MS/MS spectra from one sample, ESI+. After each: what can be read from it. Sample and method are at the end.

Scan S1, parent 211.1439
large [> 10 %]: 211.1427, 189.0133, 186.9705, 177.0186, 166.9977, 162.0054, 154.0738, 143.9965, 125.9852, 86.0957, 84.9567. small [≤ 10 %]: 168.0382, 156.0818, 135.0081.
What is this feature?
Tentative composition C11H19N2O2+. RT 311 s.

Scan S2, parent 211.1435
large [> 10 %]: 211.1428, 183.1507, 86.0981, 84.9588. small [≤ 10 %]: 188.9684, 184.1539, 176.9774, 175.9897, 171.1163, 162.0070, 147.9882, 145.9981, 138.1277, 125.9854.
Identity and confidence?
Ion C11H19N2O2+, likely [M+H]+ of C11H18N2O2; structure open. RT 312 s.

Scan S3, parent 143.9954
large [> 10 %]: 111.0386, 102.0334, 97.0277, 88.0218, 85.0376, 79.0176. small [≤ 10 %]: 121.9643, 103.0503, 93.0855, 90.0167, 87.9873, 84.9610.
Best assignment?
By mass alone: 79.0176 C5H3O+. RT 332 s.

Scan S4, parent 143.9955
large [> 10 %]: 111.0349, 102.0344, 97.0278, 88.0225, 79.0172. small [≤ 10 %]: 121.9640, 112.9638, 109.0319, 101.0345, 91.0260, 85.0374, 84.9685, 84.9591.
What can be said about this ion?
By mass alone: 79.0172 C5H3O+. RT 334 s.

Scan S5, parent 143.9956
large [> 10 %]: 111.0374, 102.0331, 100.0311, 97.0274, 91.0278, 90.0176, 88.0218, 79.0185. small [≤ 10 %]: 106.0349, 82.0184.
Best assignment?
Not annotated. RT 335 s.

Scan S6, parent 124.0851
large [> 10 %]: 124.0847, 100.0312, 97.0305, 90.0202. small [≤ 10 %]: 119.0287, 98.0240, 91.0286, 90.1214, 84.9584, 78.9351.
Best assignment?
Unknown. RT 340 s.

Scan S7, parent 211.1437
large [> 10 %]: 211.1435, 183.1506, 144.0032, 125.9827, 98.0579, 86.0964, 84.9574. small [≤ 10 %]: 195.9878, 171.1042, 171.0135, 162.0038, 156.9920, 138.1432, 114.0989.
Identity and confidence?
Ion C11H19N2O2+, likely [M+H]+ of C11H18N2O2; structure open. RT 343 s.

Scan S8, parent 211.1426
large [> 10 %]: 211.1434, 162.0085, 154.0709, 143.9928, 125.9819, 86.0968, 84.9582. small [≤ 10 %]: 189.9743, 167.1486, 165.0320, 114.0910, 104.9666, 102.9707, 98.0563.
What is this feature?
The ion is C11H19N2O2+. This scan alone may not settle the call. RT 344 s.

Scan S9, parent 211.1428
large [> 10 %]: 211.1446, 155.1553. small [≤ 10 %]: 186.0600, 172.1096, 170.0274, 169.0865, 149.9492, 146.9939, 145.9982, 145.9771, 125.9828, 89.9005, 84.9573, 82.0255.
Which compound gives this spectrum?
The ion is C11H19N2O2+. This scan alone may not settle the call. RT 345 s.

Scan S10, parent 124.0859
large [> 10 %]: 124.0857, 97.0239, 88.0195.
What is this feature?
Tentative composition C6H10N3+. This scan alone may not settle the call. RT 367 s.

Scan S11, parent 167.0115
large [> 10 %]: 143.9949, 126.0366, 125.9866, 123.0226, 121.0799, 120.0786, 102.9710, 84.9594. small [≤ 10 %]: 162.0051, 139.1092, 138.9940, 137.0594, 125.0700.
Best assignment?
Probably not a sample metabolite as such: calcium adduct ion, CaC5H7N2O2+. RT 373 s.

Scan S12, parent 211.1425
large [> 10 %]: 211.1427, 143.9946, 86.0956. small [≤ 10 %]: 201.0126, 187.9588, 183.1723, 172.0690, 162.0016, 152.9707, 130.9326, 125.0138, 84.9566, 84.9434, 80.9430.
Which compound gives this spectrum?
Tentative composition C11H19N2O2+. This scan alone may not settle the call. RT 375 s.

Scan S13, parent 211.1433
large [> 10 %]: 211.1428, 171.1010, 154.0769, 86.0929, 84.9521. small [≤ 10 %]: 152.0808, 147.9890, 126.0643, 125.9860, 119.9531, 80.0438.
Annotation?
The ion is C11H19N2O2+. This scan alone may not settle the call. RT 407 s.

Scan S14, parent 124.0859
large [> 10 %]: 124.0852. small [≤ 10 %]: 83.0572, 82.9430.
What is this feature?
The ion is C6H10N3+. This scan alone may not settle the call. RT 463 s.

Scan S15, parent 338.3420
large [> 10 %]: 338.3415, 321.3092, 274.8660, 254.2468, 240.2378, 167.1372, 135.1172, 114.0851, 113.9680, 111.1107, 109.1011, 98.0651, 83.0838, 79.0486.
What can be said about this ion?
Tentative composition C22H44NO+. Some main peaks are unassigned, so the spectrum may be mixed. RT 464 s.

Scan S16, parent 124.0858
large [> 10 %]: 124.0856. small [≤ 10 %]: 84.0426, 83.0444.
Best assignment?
Tentative composition C6H10N3+. This scan alone may not settle the call. RT 480 s.

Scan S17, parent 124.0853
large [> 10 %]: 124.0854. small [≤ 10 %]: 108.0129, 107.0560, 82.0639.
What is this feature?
Tentative composition C4H11N3Na+. This scan alone may not settle the call. RT 488 s.

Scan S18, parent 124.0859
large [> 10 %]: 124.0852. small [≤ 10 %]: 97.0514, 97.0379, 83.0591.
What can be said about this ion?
The ion is C6H10N3+. This scan alone may not settle the call. RT 507 s.

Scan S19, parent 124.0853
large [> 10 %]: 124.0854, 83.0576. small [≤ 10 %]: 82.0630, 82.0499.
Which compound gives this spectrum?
Tentative composition C4H11N3Na+. This scan alone may not settle the call. RT 520 s.
Peak formulas, by exact mass: 124.0854 = C4H11N3Na+ precursor; 83.0576 = C2H8N2Na+ loss of C2H3N; 82.0630 = C3H9NNa+ loss of CH2N2

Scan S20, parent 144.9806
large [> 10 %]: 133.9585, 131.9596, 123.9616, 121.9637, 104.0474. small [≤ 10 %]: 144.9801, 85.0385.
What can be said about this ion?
Tentative composition C2H7ClO3P+. This scan alone may not settle the call. Some main peaks are unassigned, so the spectrum may be mixed. RT 524 s.

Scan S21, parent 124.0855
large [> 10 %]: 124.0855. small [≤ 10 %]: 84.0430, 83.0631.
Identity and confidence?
Tentative composition C4H11N3Na+. This scan alone may not settle the call. RT 525 s.

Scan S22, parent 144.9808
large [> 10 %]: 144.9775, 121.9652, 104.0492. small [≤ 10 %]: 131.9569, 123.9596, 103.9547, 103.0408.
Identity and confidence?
Reads as inorganic or metal-containing ion. RT 530 s.

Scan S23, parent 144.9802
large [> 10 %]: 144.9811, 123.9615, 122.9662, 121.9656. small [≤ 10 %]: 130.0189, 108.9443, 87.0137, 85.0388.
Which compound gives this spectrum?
Reads as inorganic or metal-containing ion. RT 556 s.

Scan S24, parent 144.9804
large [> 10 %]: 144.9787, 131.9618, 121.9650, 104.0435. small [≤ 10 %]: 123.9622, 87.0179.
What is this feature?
Tentative composition C2H7ClO3P+. This scan alone may not settle the call. Some main peaks are unassigned, so the spectrum may be mixed. RT 558 s.

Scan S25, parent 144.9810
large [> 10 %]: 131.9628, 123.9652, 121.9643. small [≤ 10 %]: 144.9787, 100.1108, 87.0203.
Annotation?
Reads as inorganic or metal-containing ion. RT 558 s.

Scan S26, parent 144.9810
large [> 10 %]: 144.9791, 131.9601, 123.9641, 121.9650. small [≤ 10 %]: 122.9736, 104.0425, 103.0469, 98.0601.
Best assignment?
Reads as inorganic or metal-containing ion. RT 561 s.

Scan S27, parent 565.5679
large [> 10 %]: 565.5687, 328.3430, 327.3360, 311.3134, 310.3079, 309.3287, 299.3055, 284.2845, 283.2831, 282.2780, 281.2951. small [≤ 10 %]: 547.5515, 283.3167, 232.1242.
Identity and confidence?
[M+H]+ of C36H72N2O2; probably N-[2-(hexadecanoylamino)ethyl]octadecanamide, CCCCCCCCCCCCCCCCCC(=O)NCCNC(=O)CCCCCCCCCCCCCCC or a near isomer. RT 575 s.
Ranked candidates for C36H72N2O2 [M+H]+: N-[2-(hexadecanoylamino)ethyl]octadecanamide, CCCCCCCCCCCCCCCCCC(=O)NCCNC(=O)CCCCCCCCCCCCCCC (72%); something else (28%)
Peak formulas, by exact mass: 565.5687 = C36H73N2O2+ precursor; 547.5515 = C36H71N2O+ loss of H2O; 327.3360 = C20H43N2O+; 310.3079 = C20H40NO+; 299.3055 = C18H39N2O+; 282.2780 = C18H36NO+; 281.2951 = C18H37N2+

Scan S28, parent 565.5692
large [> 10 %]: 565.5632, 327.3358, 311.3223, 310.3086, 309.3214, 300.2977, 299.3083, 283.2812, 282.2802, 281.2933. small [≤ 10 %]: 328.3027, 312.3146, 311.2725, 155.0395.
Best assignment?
[M+H]+ of C36H72N2O2; probably N-[2-(hexadecanoylamino)ethyl]octadecanamide, CCCCCCCCCCCCCCCCCC(=O)NCCNC(=O)CCCCCCCCCCCCCCC or a near isomer. Class: Fatty Acyls. This scan alone may not settle the call. RT 576 s.
Ranked candidates for C36H72N2O2 [M+H]+: N-[2-(hexadecanoylamino)ethyl]octadecanamide, CCCCCCCCCCCCCCCCCC(=O)NCCNC(=O)CCCCCCCCCCCCCCC (74%); something else (26%)
Peak formulas, by exact mass: 565.5632 = C36H73N2O2+ precursor; 327.3358 = C20H43N2O+; 310.3086 = C20H40NO+; 282.2802 = C18H36NO+; 281.2933 = C18H37N2+

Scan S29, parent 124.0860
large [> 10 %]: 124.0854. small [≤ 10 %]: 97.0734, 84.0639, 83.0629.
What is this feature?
The ion is C6H10N3+. This scan alone may not settle the call. RT 586 s.

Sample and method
Study organism: Homo sapiens
Instrument: maXis
Preparation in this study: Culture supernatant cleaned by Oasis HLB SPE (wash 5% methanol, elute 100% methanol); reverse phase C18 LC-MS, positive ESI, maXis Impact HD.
This injection: setting: anaerobic; method: C18 reverse phase, positive ESI, maXis Impact HD; extract: SPE, 100% methanol elution; material: culture supernatant; medium: brain heart infusion broth
Study: HMP cultures full set
